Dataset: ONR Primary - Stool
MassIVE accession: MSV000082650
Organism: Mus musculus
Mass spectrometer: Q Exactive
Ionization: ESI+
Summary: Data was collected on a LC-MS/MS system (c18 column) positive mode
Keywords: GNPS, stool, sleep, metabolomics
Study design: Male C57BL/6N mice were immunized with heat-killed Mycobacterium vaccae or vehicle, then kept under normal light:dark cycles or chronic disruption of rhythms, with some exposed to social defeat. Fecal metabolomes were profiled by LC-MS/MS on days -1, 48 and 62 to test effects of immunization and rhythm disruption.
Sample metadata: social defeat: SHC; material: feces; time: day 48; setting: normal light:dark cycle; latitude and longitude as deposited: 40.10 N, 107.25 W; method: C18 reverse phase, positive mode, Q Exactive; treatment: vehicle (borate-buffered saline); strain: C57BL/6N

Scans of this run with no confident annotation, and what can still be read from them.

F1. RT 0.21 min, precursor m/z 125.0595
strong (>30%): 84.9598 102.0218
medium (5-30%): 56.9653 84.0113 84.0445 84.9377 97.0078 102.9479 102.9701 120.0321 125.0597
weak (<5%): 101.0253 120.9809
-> Ion C7H9O2+, likely [M+H]+ of C7H8O2; structure open. Much of the strong signal is not assigned to this ion.

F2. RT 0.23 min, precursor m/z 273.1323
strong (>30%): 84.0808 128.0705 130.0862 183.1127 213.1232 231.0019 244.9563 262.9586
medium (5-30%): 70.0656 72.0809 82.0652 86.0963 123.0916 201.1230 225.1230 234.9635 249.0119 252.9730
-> Small ions: 130.0862 C6H12NO2+, 128.0705 C6H10NO2+, 123.0916 C7H11N2+, 86.0963 C5H12N+, 84.0808 C5H10N+, 82.0652 C5H8N+, 72.0809 C4H10N+, 70.0656 C4H8N+.

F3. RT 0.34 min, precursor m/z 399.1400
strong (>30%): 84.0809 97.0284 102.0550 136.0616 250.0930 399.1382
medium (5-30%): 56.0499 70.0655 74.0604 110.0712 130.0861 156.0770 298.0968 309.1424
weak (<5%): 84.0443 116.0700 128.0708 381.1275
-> Small ions: 156.0770 C6H10N3O2+, 136.0616 C5H6N5+, 130.0861 C6H12NO2+, 110.0712 C5H8N3+, 102.0550 C4H8NO2+, 97.0284 C5H5O2+, 84.0809 C5H10N+, 70.0655 C4H8N+. Ranked ion formulas (unconfirmed): C18H19N6O5+ (score 0.23, explains 95%).

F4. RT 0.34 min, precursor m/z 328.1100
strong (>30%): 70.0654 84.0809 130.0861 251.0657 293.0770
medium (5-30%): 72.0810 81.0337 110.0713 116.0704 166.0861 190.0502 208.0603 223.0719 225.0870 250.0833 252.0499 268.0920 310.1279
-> Small ions: 130.0861 C6H12NO2+, 116.0704 C5H10NO2+, 110.0713 C5H8N3+, 84.0809 C5H10N+, 81.0337 C5H5O+, 72.0810 C4H10N+, 70.0654 C4H8N+.

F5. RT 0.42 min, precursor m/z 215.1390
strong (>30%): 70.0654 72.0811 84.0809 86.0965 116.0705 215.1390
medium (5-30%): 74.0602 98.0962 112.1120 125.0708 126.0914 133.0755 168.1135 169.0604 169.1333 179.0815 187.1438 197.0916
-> Precursor loses CO to 187.1438, CH2O2 to 169.1333, C5H7NO3 to 86.0965. Ion C10H19N2O3+, likely [M+H]+ of C10H18N2O3; structure open. This scan alone may not settle the call. Estimated probability 0.85.
Structure candidates for C10H18N2O3 [M+H]+, most likely first: H-Pro-Val-OH, CC(C)C(NC(=O)C1CCCN1)C(=O)O: 22%; none of these: 78%

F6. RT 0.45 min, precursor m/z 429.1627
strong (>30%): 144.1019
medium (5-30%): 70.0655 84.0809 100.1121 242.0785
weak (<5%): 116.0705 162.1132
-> Small ions: 144.1019 C7H14NO2+, 100.1121 C6H14N+, 84.0809 C5H10N+, 70.0655 C4H8N+. Ranked ion formulas (unconfirmed): C20H26N2NaO7+ (score 0.22, explains 83%).

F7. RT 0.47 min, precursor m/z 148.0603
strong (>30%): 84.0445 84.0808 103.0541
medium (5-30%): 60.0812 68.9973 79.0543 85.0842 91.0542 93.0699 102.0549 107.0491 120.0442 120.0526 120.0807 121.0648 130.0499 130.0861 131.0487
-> Precursor loses H2O to 130.0499, CH2O2 to 102.0549, CH2O2 + H2O to 84.0445. Peaks explained: 130.0499 C5H8NO3+, 84.0445 C4H6NO+. Likely glutamic acid, NC(CCC(=O)O)C(=O)O (C5H9NO4, [M+H]+).

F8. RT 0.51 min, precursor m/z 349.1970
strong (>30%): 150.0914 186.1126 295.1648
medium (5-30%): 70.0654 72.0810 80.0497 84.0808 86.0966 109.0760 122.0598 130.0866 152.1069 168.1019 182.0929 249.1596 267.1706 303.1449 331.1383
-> Precursor loses 3 H2O to 295.1648. Fragment formulas: 303.1449 C14H23O7+, 295.1648 C15H23N2O4+, 186.1126 C9H16NO3+, 150.0914 C9H12NO+, 84.0808 C5H10N+, 72.0810 C4H10N+. Ion C15H29N2O7+, likely [M+H]+ of C15H28N2O7; structure open. Likely class: Carboxylic acids and derivatives. Estimated probability 0.89.

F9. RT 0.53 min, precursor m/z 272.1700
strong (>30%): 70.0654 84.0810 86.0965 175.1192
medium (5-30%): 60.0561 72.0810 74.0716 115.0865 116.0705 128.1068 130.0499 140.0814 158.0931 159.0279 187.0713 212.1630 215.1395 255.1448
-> Small ions: 140.0814 C6H10N3O+, 115.0865 C5H11N2O+, 84.0810 C5H10N+, 74.0716 C2H8N3+, 72.0810 C4H10N+, 70.0654 C4H8N+. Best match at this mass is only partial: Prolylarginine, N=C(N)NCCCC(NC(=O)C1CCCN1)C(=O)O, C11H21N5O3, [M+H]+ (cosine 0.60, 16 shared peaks).

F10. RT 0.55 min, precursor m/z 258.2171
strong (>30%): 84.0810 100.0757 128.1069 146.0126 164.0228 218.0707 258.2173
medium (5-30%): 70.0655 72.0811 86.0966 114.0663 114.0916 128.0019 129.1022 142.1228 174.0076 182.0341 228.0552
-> Ion formula probably C13H28N3O2+. Another ion of the same compound would help confirm this. Estimated probability 0.83.

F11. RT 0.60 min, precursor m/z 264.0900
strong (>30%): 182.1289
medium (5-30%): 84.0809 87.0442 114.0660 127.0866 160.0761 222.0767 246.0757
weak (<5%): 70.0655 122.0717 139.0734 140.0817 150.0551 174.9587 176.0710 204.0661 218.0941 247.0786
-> Small ions: 87.0442 C4H7O2+, 84.0809 C5H10N+.

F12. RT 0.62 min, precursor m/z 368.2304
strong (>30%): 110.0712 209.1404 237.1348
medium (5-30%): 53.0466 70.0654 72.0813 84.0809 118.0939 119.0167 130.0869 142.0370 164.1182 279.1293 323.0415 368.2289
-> Peaks explained: 237.1348 C11H17N4O2+, 209.1404 C10H17N4O+, 110.0712 C5H8N3+, 84.0809 C5H10N+. Ion C17H30N5O4+, likely [M+H]+ of C17H29N5O4; structure open. Estimated probability 0.95.
Structure candidates for C17H29N5O4 [M+H]+, most likely first: CCC(C)C(NC(=O)C(NC(=O)C(N)Cc1cnc[nH]1)C(C)C)C(=O)O: 17%; CC(C)CC(NC(=O)C(NC(=O)C(N)Cc1cnc[nH]1)C(C)C)C(=O)O: 6%; none of these: 77%

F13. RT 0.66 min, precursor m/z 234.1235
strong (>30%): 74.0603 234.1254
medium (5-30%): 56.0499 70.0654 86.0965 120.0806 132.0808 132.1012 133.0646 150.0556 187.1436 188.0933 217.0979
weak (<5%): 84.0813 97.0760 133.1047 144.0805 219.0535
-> Precursor loses NH3 to 217.0979. Small ions: 144.0805 C10H10N+, 132.0808 C9H10N+, 120.0806 C8H10N+, 86.0965 C5H12N+, 84.0813 C5H10N+, 74.0603 C3H8NO+, 70.0654 C4H8N+, 56.0499 C3H6N+.

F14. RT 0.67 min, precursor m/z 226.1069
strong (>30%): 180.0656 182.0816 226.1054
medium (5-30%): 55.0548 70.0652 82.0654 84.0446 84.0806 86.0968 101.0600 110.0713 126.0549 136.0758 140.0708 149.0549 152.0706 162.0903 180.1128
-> Precursor loses C2H6O to 180.0656. Ranked ion formulas (unconfirmed): C11H16NO4+ (score 0.67, explains 77%). The first would be C11H15NO4 as [M+H]+. Under C11H16NO4+: peaks explained: 182.0816 C9H12NO3+, 180.0656 C9H10NO3+.

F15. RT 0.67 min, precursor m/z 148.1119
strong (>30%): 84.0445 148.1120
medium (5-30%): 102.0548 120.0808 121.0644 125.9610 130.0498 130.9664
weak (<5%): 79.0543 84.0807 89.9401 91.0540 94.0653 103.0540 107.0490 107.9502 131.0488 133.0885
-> Precursor loses C2H4 to 120.0808. Peaks explained: 120.0808 C8H10N+, 103.0540 C8H7+, 79.0543 C6H7+. Ion formula probably C10H14N+.

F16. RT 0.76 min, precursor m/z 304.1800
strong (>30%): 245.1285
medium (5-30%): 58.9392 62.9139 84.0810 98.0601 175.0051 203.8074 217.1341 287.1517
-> Small ions: 98.0601 C5H8NO+, 84.0810 C5H10N+.

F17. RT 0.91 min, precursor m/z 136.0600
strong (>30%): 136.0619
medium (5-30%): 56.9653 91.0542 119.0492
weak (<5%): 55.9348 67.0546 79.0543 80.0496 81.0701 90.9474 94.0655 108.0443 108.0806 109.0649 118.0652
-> Small ions: 67.0546 C5H7+.

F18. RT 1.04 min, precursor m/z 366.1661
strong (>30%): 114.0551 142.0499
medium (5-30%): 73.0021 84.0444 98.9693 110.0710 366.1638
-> Small ions: 142.0499 C6H8NO3+, 114.0551 C5H8NO2+, 110.0710 C5H8N3+, 84.0444 C4H6NO+. Ranked ion formulas (unconfirmed): C17H24N3O6+ (score 0.19, explains 81%).

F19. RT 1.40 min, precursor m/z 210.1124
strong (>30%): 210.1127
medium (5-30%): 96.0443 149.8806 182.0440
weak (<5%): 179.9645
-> Ion C11H16NO3+, likely [M+H]+ of C11H15NO3; structure open. Estimated probability 0.89.

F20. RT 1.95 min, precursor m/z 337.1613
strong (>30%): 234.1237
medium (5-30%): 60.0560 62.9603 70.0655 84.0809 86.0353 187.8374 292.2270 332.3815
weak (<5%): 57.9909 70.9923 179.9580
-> Ion formula probably C14H21N6O4+. Another ion of the same compound would help confirm this. Estimated probability 0.59.

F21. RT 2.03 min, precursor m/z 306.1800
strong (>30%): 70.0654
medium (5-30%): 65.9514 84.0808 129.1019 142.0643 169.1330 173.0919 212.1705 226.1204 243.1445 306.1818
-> Small ions: 173.0919 C7H13N2O3+, 129.1019 C6H13N2O+, 84.0808 C5H10N+, 70.0654 C4H8N+. Ranked ion formulas (unconfirmed): C16H24N3O3+ (score 0.29, explains 66%).

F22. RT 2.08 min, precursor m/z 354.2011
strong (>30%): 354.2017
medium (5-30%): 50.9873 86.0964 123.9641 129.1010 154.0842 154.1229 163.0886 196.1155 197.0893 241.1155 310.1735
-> Ion formula probably C15H29N3NaO5+. This scan alone may not settle the call. Estimated probability 0.70.

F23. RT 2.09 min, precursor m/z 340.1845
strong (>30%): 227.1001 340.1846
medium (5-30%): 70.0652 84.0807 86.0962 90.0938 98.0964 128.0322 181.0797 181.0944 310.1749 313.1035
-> Precursor loses CH2O to 310.1749. Fragment formulas: 310.1749 C13H25N3NaO4+, 227.1001 C8H16N2NaO4+, 98.0964 C6H12N+, 84.0807 C5H10N+. Ion formula probably C14H27N3NaO5+. Estimated probability 0.71.

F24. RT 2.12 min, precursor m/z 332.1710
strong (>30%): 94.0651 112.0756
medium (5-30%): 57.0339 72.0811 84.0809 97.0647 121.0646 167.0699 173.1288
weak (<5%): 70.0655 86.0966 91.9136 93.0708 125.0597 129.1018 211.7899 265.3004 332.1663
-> Assigned ions: 112.0756 C6H10NO+, 94.0651 C6H8N+, 84.0809 C5H10N+, 72.0811 C4H10N+. Ion formula probably C15H26NO7+. Estimated probability 0.68.

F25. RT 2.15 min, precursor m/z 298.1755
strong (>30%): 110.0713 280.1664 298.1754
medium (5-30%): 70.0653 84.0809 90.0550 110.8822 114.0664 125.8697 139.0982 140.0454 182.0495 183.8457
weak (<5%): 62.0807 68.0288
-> Precursor loses H2O to 280.1664. The ion is C14H24N3O4+. This scan alone may not settle the call. Estimated probability 0.93.
